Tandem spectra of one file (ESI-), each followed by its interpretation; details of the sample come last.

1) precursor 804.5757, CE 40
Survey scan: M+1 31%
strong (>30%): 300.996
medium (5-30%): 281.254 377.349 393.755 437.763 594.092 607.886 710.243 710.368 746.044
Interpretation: Ion formula C43H83NO10P-; adduct and structure open. Much of the strong signal is not assigned to this ion. Retention time: 10.2 min.

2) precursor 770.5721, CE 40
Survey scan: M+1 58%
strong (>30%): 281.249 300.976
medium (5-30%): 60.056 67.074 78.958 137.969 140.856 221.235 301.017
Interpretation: Ion formula probably C43H81NO8P-. Retention time: 10.2 min.

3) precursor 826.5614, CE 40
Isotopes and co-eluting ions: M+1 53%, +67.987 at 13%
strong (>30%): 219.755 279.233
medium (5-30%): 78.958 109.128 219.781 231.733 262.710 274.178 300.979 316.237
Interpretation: Ion formula probably C43H82NNaO10P-. Another ion of the same compound would help confirm this. Retention time: 10.2 min.

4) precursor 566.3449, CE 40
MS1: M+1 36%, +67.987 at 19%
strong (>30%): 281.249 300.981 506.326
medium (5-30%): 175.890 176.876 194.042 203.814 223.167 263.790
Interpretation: Ion formula probably C27H53NO9P-. This scan alone may not settle the call. Retention time: 10.2 min.

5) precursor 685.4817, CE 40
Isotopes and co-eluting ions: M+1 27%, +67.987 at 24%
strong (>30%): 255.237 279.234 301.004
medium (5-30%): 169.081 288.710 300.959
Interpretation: Ion formula probably C38H70O8P-. Retention time: 10.2 min.

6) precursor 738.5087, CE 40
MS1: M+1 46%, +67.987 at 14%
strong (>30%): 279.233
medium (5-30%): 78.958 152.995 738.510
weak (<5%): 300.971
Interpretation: Ion formula probably C41H73NO8P-. This scan alone may not settle the call. Retention time: 10.2 min.

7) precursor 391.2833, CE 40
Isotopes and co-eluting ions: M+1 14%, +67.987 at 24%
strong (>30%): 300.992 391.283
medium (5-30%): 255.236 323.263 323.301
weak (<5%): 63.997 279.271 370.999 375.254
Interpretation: Ion formula probably C24H39O4-. Retention time: 10.2 min.

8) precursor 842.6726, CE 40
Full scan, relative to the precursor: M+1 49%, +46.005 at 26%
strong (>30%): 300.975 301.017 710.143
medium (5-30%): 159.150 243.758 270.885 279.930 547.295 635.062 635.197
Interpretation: Ion formula probably C48H92NO10-. Much of the strong signal is not assigned to this ion. Retention time: 10.2 min.

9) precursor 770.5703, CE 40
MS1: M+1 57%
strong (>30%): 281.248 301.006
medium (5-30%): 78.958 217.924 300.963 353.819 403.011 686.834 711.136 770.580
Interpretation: Ion formula probably C43H81NO8P-. Retention time: 10.2 min.

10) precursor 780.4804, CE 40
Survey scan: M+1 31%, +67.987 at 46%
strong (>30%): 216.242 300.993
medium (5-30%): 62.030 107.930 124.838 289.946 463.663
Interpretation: Ion formula probably C42H71NO10P-. This scan alone may not settle the call. Much of the strong signal is not assigned to this ion. Retention time: 10.2 min.

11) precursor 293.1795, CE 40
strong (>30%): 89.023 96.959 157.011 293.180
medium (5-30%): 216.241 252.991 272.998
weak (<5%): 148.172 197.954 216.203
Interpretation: Formula candidates: C14H29O4S- (score 0.51, explains 50%). The first would be C14H30O4S as [M-H]-. If C14H29O4S-: fragments: 96.959 HO4S-, 89.023 C3H5O3-. The spectrum may be mixed. Retention time: 10.2 min.

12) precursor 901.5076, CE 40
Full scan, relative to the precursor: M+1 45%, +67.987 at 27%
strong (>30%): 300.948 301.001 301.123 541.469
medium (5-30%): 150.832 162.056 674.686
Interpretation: Ion formula probably C44H79NaO15P-. Another ion of the same compound would help confirm this. Estimated probability 0.51. Retention time: 10.3 min.
Annotated peaks: 541.469: C31H67NaO3P-

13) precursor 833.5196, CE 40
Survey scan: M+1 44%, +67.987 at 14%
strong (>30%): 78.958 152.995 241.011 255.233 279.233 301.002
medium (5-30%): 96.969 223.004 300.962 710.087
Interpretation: Ion formula C43H78O13P-; adduct and structure open. This scan alone may not settle the call. Retention time: 10.3 min.

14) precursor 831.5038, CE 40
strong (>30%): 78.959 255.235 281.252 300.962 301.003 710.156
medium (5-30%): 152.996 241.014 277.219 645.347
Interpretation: Ion formula probably C43H76O13P-. This scan alone may not settle the call. The spectrum may be mixed. Retention time: 10.3 min.

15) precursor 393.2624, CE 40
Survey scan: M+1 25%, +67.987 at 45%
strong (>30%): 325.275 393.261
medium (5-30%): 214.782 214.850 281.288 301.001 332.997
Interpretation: Ion formula probably C21H38NaO5-. Another ion of the same compound would help confirm this. Retention time: 10.3 min.

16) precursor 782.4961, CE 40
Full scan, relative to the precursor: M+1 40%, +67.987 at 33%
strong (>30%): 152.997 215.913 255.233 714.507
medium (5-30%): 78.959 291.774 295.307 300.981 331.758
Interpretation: Ion formula probably C40H74NNaO10P-. Another ion of the same compound would help confirm this. Retention time: 10.3 min.

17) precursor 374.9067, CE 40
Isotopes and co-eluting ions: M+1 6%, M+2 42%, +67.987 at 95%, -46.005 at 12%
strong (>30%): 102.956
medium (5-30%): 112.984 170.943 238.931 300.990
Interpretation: Likely salt cluster ion: C5H5O10ClNa5-. This scan alone may not settle the call. Estimated probability 0.95. Retention time: 10.3 min.

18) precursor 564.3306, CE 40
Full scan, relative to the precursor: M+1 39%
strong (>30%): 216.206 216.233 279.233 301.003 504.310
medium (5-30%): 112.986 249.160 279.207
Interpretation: Ion formula probably C27H51NO9P-. Retention time: 10.3 min.

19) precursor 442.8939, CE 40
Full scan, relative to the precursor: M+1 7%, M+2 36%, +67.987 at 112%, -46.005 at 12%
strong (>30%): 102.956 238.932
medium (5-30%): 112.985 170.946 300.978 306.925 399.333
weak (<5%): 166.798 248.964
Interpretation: Likely inorganic or metal-containing ion. Estimated probability 0.80. Retention time: 10.3 min.

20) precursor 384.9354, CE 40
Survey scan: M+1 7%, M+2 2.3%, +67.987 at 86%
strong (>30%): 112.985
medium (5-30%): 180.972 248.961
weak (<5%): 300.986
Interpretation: Likely salt cluster ion: C6O6F9Na2-. Estimated probability 0.96. Retention time: 10.3 min.

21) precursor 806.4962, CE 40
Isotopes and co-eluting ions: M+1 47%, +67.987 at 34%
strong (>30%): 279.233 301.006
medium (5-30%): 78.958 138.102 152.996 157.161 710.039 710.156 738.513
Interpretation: Ion formula probably C42H74NNaO10P-. Another ion of the same compound would help confirm this. Retention time: 10.3 min.

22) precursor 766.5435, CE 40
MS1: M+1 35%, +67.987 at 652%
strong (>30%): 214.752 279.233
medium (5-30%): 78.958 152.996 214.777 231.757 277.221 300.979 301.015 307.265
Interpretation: Ion formula C43H77NO8P-; adduct and structure open. This scan alone may not settle the call. Retention time: 10.3 min.

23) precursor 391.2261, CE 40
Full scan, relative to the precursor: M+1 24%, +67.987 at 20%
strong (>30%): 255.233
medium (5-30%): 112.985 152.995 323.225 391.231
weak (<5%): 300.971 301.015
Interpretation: Ion formula probably C19H36O6P-. Another ion of the same compound would help confirm this. Retention time: 10.3 min.

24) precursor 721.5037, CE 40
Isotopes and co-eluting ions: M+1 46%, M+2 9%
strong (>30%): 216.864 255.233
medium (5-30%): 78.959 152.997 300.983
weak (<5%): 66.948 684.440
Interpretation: Ion formula probably C38H74O10P-. This scan alone may not settle the call. Retention time: 10.3 min.

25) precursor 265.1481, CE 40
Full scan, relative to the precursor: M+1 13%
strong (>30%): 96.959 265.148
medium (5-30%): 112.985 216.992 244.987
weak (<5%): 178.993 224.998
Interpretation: Formula candidates: C12H25O4S- (score 0.26, explains 37%). Retention time: 10.3 min.

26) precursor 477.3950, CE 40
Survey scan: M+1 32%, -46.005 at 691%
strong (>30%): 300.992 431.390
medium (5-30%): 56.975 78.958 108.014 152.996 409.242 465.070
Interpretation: Ion formula probably C30H53O4-. Another ion of the same compound would help confirm this. Much of the strong signal is not assigned to this ion. Retention time: 10.3 min.

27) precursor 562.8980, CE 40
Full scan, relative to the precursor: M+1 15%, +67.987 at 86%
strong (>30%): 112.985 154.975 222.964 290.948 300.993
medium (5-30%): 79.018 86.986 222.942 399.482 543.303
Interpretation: Likely inorganic or metal-containing ion. Estimated probability 0.80. Retention time: 10.3 min.

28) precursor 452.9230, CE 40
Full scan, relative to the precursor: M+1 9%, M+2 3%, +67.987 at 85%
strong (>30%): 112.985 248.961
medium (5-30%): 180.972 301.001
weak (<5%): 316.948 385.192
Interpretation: Likely inorganic or metal-containing ion. Estimated probability 0.80. Retention time: 10.3 min.

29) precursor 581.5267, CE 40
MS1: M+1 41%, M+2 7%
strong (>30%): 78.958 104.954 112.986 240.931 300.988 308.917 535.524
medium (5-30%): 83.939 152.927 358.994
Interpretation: Ion formula probably C35H69N2O4-. Another ion of the same compound would help confirm this. Much of the strong signal is not assigned to this ion. Retention time: 10.3 min.

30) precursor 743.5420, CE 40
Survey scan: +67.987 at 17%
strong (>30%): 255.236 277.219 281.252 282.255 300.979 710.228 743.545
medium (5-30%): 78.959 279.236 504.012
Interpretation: Ion formula probably C41H77NO8P-. The selected precursor is its M+1 isotope peak. Retention time: 10.3 min.

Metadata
Source: Triticum aestivum
Instrument: Thermo Q Exactive HF-X Orbitrap
Strain: Zhengmai 7698
Method: negative polarity, C18
Extract: 80% methanol
Material: grain
Run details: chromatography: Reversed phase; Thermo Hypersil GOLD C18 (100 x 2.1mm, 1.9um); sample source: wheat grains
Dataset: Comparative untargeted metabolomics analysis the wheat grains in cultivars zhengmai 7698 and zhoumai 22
